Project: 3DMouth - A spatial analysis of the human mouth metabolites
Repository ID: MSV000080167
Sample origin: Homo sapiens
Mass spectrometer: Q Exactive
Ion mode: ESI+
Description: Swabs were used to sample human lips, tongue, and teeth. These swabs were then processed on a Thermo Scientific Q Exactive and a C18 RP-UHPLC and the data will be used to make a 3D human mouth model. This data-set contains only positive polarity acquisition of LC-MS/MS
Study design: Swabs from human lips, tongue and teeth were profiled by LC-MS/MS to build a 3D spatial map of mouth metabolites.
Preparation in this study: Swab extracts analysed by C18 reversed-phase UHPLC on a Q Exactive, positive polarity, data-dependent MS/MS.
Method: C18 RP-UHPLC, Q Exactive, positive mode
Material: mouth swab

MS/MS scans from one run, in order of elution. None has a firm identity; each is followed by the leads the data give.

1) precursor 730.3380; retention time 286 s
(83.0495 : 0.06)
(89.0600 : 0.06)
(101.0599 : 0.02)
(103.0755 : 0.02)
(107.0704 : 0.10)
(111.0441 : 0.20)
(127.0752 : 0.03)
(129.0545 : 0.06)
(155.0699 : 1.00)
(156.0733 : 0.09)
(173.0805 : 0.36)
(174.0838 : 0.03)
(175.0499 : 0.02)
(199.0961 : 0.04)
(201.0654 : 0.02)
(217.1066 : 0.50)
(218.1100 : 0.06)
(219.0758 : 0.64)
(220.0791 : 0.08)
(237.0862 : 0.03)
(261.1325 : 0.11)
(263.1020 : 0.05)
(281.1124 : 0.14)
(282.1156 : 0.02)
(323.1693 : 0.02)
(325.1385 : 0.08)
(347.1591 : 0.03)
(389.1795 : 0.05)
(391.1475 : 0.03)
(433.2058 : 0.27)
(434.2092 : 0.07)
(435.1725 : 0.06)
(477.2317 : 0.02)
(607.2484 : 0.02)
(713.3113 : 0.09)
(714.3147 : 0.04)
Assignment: Low-mass fragments fit 89.0600 C4H9O2+.

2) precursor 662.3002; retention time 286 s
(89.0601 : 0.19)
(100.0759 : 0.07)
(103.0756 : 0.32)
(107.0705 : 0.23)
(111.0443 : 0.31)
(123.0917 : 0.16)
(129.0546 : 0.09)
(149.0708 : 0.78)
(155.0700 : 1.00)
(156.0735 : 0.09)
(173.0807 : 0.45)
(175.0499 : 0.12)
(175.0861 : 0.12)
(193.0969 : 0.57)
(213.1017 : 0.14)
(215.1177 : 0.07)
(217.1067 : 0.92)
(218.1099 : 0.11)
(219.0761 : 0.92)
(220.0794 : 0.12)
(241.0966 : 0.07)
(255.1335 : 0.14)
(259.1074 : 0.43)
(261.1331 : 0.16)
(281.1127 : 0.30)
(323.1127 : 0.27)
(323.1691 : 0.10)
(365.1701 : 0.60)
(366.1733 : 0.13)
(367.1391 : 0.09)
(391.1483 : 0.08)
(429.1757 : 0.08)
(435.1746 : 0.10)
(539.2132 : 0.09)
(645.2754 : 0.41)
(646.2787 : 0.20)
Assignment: Ion formula probably C31H44N5O11+. (p = 0.63).
Annotated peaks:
m/z 645.2754 C31H41N4O11+
m/z 241.0966 C14H13N2O2+
m/z 219.0761 C11H11N2O3+
m/z 215.1177 C13H15N2O+
m/z 213.1017 C13H13N2O+
m/z 193.0969 C10H13N2O2+
m/z 175.0499 C9H7N2O2+
m/z 149.0708 C8H9N2O+
m/z 129.0546 C6H9O3+
m/z 123.0917 C7H11N2+
m/z 111.0443 C6H7O2+
m/z 107.0705 C4H11O3+
m/z 103.0756 C5H11O2+
m/z 100.0759 C5H10NO+
m/z 89.0601 C4H9O2+

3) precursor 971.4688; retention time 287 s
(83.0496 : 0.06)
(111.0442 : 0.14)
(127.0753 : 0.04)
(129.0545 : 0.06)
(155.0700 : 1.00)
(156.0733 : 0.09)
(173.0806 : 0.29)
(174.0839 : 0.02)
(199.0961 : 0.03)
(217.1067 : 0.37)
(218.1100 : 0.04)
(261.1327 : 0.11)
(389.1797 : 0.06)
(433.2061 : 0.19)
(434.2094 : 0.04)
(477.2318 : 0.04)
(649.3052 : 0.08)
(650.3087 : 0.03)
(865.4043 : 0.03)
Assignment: Ion formula probably C44H75O23+. Another ion of the same compound would help confirm this. (p = 0.83).
Annotated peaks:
m/z 649.3052 C30H49O15+
m/z 261.1327 C12H21O6+
m/z 217.1067 C10H17O5+
m/z 129.0545 C6H9O3+
m/z 111.0442 C6H7O2+
m/z 83.0496 C5H7O+

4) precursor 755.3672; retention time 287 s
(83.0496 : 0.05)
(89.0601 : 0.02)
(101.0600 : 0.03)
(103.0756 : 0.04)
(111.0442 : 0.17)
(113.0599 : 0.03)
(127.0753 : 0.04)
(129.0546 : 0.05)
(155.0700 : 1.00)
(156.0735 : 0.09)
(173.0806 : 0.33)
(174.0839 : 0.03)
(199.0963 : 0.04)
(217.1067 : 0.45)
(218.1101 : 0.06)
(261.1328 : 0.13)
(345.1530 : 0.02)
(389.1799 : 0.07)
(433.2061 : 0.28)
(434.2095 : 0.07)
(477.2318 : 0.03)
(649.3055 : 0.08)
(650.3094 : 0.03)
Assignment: Likely formula C34H58O18 ([M+H]+, ion C34H59O18+). (p = 0.72).
Annotated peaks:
m/z 649.3055 C30H49O15+
m/z 433.2061 C20H33O10+
m/z 261.1328 C12H21O6+
m/z 217.1067 C10H17O5+
m/z 129.0546 C6H9O3+
m/z 111.0442 C6H7O2+
m/z 83.0496 C5H7O+

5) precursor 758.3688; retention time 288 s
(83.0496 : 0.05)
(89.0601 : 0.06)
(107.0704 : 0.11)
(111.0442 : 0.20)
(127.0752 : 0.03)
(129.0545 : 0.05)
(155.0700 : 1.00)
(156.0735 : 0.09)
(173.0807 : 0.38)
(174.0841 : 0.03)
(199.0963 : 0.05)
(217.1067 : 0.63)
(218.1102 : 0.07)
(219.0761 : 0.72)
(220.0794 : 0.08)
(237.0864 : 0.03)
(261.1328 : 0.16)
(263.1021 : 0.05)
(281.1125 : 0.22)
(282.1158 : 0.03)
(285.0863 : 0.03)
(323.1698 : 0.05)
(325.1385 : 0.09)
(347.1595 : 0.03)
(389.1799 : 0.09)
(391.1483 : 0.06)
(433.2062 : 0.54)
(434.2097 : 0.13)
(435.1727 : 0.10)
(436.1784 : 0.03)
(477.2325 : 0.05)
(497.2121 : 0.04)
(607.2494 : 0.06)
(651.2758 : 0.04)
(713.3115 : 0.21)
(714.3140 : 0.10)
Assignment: Mass differences fit C2H7N to 713.3115. Low-mass fragments fit 89.0601 C4H9O2+.

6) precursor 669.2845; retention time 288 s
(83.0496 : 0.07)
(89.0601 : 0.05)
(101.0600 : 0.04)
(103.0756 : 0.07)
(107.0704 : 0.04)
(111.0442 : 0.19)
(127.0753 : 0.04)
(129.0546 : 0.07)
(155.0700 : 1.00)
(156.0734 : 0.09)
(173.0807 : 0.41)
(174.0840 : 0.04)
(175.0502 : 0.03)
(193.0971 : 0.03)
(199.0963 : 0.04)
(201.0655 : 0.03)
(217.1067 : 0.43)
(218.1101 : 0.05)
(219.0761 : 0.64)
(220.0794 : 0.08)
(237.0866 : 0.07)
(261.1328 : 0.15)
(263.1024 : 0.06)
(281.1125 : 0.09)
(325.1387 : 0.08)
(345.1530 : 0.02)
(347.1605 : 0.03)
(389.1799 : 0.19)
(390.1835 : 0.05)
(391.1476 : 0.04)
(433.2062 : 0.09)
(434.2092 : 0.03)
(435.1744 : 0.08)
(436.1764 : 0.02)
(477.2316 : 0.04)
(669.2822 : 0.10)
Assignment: No annotation.

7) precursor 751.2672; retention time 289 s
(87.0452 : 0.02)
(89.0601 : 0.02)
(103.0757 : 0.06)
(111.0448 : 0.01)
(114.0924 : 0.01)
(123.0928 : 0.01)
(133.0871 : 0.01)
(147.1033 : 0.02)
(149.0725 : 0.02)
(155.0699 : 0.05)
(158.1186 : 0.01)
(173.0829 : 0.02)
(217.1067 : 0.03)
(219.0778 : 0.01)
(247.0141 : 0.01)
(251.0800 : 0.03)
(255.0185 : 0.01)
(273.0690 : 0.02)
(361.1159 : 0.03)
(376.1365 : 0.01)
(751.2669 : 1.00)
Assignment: Low-mass fragments fit 123.0928 C7H11N2+, 89.0601 C4H9O2+, 87.0452 C4H7O2+. Commonly read as 89.0601 (polyethylene glycol unit), though other structures fit.

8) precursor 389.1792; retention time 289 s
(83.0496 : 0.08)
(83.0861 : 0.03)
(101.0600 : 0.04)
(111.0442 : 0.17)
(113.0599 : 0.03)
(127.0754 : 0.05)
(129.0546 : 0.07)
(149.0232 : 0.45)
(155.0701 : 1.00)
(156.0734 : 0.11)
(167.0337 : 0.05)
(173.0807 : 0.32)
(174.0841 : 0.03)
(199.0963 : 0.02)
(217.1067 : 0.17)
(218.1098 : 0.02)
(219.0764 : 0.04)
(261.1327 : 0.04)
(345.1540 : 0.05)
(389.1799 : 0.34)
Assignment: [M+H]+ of C18H28O9; best candidate, uncertain: 1,4,7,14,17-pentaoxacyclotricosane-8,13,18,23-tetrone, O=C1CCCCC(=O)OCCOC(=O)CCCCC(=O)OCCOCCO1. (p = 0.65).
Annotated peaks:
m/z 389.1799 C18H29O9+ (precursor)
m/z 345.1540 C16H25O8+
m/z 217.1067 C10H17O5+
m/z 167.0337 C8H7O4+
m/z 149.0232 C8H5O3+
m/z 129.0546 C6H9O3+
m/z 127.0754 C7H11O2+
m/z 111.0442 C6H7O2+
m/z 83.0496 C5H7O+
Structure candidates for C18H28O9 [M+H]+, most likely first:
1,4,7,14,17-pentaoxacyclotricosane-8,13,18,23-tetrone, O=C1CCCCC(=O)OCCOC(=O)CCCCC(=O)OCCOCCO1 (0.65)
something else (0.35)

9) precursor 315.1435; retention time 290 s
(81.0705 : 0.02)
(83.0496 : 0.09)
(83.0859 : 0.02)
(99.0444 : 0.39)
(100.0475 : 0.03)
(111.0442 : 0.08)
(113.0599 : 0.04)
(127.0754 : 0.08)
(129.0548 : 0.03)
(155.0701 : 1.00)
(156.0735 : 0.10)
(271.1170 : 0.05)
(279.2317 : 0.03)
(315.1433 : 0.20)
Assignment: Formula candidates: C15H23O7+ (score 0.53, explains 84%). Top candidate: [M+H]+ of C15H22O7. Under C15H23O7+: main product ions: 271.1170 C13H19O6+, 127.0754 C7H11O2+, 113.0599 C6H9O2+, 111.0442 C6H7O2+, 99.0444 C5H7O2+, 83.0496 C5H7O+.

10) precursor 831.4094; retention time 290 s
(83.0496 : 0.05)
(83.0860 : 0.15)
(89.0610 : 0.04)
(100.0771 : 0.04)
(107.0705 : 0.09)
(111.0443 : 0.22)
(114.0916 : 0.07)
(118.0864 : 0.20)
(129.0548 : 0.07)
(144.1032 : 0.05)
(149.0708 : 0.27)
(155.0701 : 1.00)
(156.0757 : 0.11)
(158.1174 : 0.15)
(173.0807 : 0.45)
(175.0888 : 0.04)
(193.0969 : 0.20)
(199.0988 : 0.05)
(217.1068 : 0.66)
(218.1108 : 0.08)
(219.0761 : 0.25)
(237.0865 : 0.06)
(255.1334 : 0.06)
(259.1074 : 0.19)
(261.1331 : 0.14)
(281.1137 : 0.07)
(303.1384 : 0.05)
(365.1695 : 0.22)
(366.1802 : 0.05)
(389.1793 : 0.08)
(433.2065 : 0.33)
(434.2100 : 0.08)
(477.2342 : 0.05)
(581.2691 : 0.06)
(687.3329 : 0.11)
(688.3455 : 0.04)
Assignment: Low-mass fragments fit 118.0864 C5H12NO2+, 83.0860 C6H11+.

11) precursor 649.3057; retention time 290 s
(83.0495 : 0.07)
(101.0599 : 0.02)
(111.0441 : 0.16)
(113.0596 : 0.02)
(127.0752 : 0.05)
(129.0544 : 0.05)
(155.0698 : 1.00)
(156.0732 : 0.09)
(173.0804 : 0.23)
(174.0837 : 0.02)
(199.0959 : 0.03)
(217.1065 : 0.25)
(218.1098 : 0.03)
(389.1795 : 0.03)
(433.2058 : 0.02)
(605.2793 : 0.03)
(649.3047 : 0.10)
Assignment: Ion formula probably C30H49O15+. (p = 0.66).
Annotated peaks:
m/z 649.3047 C30H49O15+ (precursor)
m/z 217.1065 C10H17O5+
m/z 129.0544 C6H9O3+
m/z 127.0752 C7H11O2+
m/z 111.0441 C6H7O2+
m/z 83.0495 C5H7O+
Structure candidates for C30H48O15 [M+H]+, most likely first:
O=C1CCCCC(=O)OCCOCCOC(=O)CCCCC(=O)OCCOCCOC(=O)CCCCC(=O)OCCOCCO1 (in silico) (0.22)
something else (0.78)

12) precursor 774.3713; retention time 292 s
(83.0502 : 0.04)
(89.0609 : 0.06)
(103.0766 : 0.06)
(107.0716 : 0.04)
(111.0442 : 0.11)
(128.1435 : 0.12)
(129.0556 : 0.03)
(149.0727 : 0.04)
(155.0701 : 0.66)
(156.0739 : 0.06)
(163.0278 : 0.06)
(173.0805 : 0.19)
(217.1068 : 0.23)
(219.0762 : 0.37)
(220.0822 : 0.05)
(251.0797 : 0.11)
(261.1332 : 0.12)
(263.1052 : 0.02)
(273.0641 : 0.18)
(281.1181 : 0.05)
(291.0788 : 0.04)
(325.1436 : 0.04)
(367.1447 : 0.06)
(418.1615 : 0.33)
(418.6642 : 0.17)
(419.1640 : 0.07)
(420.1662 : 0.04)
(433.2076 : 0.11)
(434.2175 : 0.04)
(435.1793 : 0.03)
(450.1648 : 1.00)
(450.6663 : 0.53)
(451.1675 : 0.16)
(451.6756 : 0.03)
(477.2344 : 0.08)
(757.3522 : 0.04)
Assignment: Low-mass fragments fit 128.1435 C8H18N+, 89.0609 C4H9O2+.

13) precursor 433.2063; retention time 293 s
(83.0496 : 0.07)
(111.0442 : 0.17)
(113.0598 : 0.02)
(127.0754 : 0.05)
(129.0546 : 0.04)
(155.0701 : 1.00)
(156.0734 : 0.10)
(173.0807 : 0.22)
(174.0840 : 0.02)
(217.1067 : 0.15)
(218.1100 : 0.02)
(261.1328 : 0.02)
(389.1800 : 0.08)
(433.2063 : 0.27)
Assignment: [M+H]+ of C20H32O10; best candidate, uncertain: 1,4,7,14,17,20-hexaoxacyclohexacosane-8,13,21,26-tetrone, O=C1CCCCC(=O)OCCOCCOC(=O)CCCCC(=O)OCCOCCO1. Class: Carboxylic acids and derivatives. (p = 0.67).
Annotated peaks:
m/z 433.2063 C20H33O10+ (precursor)
m/z 389.1800 C18H29O9+
m/z 217.1067 C10H17O5+
m/z 127.0754 C7H11O2+
m/z 111.0442 C6H7O2+
m/z 83.0496 C5H7O+
Structure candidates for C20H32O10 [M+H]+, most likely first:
1,4,7,14,17,20-hexaoxacyclohexacosane-8,13,21,26-tetrone, O=C1CCCCC(=O)OCCOCCOC(=O)CCCCC(=O)OCCOCCO1 (0.67)
something else (0.33)

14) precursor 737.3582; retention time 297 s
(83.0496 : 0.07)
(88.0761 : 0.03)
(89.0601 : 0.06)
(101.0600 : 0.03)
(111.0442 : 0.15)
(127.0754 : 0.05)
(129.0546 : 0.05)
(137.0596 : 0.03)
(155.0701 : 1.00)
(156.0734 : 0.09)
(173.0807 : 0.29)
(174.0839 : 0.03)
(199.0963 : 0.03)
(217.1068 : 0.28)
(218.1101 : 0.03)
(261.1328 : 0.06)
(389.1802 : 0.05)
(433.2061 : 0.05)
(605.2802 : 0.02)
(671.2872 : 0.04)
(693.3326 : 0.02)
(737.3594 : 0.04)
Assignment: Ion formula probably C34H57O17+. Another ion of the same compound would help confirm this. (p = 0.79).
Annotated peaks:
m/z 737.3594 C34H57O17+ (precursor)
m/z 433.2061 C20H33O10+
m/z 261.1328 C12H21O6+
m/z 217.1068 C10H17O5+
m/z 129.0546 C6H9O3+
m/z 127.0754 C7H11O2+
m/z 111.0442 C6H7O2+
m/z 89.0601 C4H9O2+
m/z 83.0496 C5H7O+

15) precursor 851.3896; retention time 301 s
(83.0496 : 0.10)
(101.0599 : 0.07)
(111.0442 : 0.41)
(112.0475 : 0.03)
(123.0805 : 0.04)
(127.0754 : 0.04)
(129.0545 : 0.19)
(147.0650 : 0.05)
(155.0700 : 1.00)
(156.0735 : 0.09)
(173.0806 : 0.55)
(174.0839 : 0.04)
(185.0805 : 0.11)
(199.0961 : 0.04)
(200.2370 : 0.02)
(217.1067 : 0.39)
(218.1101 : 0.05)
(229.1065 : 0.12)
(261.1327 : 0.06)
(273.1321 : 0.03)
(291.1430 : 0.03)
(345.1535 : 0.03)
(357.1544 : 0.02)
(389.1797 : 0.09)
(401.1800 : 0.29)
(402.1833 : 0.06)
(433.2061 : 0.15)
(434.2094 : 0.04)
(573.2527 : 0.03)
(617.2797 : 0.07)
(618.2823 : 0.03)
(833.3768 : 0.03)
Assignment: Ion formula probably C39H63O20+. (p = 0.69).
Annotated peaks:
m/z 617.2797 C29H45O14+
m/z 261.1327 C12H21O6+
m/z 229.1065 C11H17O5+
m/z 217.1067 C10H17O5+
m/z 199.0961 C10H15O4+
m/z 185.0805 C9H13O4+
m/z 147.0650 C6H11O4+
m/z 129.0545 C6H9O3+
m/z 111.0442 C6H7O2+
m/z 101.0599 C5H9O2+
m/z 83.0496 C5H7O+

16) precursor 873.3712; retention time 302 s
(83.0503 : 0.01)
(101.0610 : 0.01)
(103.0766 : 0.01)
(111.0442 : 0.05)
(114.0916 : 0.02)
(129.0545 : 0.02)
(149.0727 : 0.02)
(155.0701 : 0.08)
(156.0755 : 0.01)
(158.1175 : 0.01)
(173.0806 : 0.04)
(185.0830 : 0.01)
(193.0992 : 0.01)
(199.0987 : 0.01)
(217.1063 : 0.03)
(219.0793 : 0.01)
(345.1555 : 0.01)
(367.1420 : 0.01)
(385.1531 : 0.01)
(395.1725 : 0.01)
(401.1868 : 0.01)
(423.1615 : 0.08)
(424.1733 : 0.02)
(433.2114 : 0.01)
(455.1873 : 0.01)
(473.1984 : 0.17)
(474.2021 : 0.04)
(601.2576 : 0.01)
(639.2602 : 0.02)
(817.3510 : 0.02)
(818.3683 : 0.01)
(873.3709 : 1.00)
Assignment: Ion formula probably C39H62NaO20+. Another ion of the same compound would help confirm this. (p = 0.83).
Annotated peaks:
m/z 873.3709 C39H62NaO20+ (precursor)
m/z 367.1420 C18H23O8+
m/z 199.0987 C10H15O4+
m/z 185.0830 C9H13O4+
m/z 129.0545 C6H9O3+
m/z 111.0442 C6H7O2+
m/z 103.0766 C5H11O2+
m/z 101.0610 C5H9O2+
m/z 83.0503 C5H7O+
